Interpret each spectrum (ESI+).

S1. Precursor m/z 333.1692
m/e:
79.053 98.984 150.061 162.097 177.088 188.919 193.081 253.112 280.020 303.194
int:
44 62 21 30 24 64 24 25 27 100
Tentative composition C17H26NaO5+. A better scan would help confirm this. Some main peaks are unassigned, so the spectrum may be mixed. Retention time: 17.3 min.

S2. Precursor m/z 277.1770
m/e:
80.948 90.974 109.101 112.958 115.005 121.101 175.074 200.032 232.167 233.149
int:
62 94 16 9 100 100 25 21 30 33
Formula: undetermined. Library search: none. Retention time: 17.4 min.

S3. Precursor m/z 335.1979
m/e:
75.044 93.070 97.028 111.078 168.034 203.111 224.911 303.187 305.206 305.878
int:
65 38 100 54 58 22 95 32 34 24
Formula: undetermined. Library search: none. Retention time: 17.4 min.

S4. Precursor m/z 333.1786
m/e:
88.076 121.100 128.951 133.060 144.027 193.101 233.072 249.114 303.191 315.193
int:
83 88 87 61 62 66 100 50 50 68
Formula: undetermined. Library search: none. Retention time: 17.4 min.

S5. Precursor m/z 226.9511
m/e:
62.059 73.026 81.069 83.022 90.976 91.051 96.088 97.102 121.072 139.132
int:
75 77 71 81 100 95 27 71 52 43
Formula: undetermined. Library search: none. Retention time: 17.4 min.

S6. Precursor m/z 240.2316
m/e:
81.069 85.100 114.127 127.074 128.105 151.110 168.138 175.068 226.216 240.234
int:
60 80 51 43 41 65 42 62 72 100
Formula: undetermined. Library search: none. Retention time: 17.6 min.

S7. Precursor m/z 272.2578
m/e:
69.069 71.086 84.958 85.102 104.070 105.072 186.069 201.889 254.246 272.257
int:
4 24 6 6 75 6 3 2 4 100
Ranked ion formulas (unconfirmed): C16H34NO2+ (46% of fragment height). The first would be C16H33NO2 as [M+H]+. If C16H34NO2+: fragments: 104.070 C4H10NO2+, 71.086 C5H11+, 69.069 C5H9+. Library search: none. Retention time: 17.6 min.

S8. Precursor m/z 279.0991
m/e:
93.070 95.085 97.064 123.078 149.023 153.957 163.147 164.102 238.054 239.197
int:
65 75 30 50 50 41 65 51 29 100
Formula: undetermined. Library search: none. Retention time: 17.6 min.

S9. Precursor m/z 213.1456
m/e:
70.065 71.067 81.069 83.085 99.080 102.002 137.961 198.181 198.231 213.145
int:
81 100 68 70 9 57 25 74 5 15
Formula: undetermined. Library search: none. Retention time: 17.7 min.

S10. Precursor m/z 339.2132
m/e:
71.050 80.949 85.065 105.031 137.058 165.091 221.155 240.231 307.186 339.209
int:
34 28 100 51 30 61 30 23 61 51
Neutral losses: CH4O to 307.186. Formula: undetermined. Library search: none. Retention time: 17.7 min.

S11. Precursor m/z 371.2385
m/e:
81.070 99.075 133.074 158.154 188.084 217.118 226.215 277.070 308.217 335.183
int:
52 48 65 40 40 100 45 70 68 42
Formula: undetermined. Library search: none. Retention time: 17.8 min.

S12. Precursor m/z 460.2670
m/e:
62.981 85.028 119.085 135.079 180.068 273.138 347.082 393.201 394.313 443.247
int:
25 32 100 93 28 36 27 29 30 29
Formula: undetermined. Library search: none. Retention time: 17.9 min.

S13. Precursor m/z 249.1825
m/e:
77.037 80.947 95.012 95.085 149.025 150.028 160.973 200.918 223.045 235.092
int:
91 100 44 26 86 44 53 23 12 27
Formula: undetermined. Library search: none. Retention time: 18.2 min.

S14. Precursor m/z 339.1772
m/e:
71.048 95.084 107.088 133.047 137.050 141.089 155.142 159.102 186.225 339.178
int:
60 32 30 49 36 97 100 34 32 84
Formula: undetermined. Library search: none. Retention time: 18.2 min.

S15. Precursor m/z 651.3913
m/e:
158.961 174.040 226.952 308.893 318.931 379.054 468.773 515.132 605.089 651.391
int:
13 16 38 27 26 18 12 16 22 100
Ion formula C30H60NaO13+; adduct and structure open. Another ion of the same compound would help confirm this. Some main peaks are unassigned, so the spectrum may be mixed. Retention time: 18.3 min.

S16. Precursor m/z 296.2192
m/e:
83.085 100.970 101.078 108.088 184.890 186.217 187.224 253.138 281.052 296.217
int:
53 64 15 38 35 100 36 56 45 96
Formula: undetermined. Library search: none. Retention time: 18.3 min.

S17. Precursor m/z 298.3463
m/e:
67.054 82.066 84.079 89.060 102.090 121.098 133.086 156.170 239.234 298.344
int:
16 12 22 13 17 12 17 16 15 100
Tentative composition C20H44N+. Retention time: 18.3 min.

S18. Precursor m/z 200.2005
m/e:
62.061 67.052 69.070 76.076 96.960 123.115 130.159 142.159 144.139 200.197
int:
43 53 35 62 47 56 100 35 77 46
Tentative composition C12H26NO+. Retention time: 18.5 min.

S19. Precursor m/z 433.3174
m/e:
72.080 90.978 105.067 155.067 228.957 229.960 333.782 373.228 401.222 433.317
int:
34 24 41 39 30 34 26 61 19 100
Formula: undetermined. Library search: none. Retention time: 18.7 min.

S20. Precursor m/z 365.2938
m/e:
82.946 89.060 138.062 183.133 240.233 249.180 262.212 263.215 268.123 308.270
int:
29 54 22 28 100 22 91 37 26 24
Formula: undetermined. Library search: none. Retention time: 18.8 min.

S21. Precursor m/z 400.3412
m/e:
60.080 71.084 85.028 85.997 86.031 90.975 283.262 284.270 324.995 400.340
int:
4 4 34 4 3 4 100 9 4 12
Ion formula C23H46NO4+; adduct and structure open. A better scan would help confirm this. Retention time: 19.0 min.
Peaks: 400.340: precursor; 283.262: C18H35O2+; 85.028: C4H5O2+

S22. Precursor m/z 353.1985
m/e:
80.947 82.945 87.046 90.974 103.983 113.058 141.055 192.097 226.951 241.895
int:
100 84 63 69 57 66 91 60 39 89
Formula: undetermined. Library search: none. Retention time: 19.2 min.

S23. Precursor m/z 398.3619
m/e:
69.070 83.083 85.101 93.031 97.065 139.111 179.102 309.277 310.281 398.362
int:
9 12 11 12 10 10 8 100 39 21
Tentative composition C24H48NO3+. Retention time: 19.3 min.
Peaks: 398.362: precursor; 309.277: C20H37O2+ loss of C4H11NO; 139.111: C9H15O+; 97.065: C6H9O+; 85.101: C6H13+; 69.070: C5H9+

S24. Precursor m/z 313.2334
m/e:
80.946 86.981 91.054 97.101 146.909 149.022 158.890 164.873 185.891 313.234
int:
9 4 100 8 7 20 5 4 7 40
Formula: undetermined. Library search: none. Retention time: 19.3 min.

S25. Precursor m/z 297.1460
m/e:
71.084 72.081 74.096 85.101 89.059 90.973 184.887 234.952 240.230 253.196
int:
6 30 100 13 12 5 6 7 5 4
Ion formula C14H26KO4+; adduct and structure open. Another ion of the same compound would help confirm this. Some main peaks are unassigned, so the spectrum may be mixed. Retention time: 19.3 min.

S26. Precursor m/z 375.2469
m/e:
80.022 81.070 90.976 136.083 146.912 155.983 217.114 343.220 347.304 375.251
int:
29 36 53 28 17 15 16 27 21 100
Neutral losses: CH4O to 343.220. Formula: undetermined. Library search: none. Retention time: 19.3 min.

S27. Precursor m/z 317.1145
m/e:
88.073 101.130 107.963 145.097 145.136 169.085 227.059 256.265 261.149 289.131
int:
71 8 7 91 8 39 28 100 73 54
Tentative composition C16H22KO4+. Another ion of the same compound would help confirm this. Retention time: 19.4 min.

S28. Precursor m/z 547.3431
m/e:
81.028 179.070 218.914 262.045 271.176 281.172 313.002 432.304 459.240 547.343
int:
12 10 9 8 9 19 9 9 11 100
Tentative composition C26H52NaO10+. Another ion of the same compound would help confirm this. Retention time: 19.4 min.

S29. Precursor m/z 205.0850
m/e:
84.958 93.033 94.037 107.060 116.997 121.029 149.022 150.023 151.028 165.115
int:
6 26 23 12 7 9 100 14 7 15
[M+H-H2O]+ of C12H14O4; best candidate, uncertain: Monobutyl phthalate, CCCCOC(=O)c1ccccc1C(=O)O. Likely class: Benzene and substituted derivatives. A better scan would help confirm this. Retention time: 19.4 min.
Peaks: 149.022: C8H5O3+ loss of C4H8; 121.029: C7H5O2+ loss of C5H8O; 93.033: C6H5O+
Chance of each structure for C12H14O4 [M+H-H2O]+: Monobutyl phthalate, CCCCOC(=O)c1ccccc1C(=O)O: 65%; not listed: 35%

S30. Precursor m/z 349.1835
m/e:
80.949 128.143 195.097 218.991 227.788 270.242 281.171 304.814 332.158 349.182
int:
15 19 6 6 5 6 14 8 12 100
Neutral losses: NH3 to 332.158. Formula: undetermined. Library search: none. Retention time: 19.4 min.

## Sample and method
Species: Homo sapiens
MS platform: 6540 Q-TOF LC/MS
Study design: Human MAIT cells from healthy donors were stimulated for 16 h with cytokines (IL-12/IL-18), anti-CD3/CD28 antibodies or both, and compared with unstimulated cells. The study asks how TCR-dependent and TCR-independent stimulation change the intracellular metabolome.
Treatment: IL-12/IL-18 cytokines
Time: 16 h
Material: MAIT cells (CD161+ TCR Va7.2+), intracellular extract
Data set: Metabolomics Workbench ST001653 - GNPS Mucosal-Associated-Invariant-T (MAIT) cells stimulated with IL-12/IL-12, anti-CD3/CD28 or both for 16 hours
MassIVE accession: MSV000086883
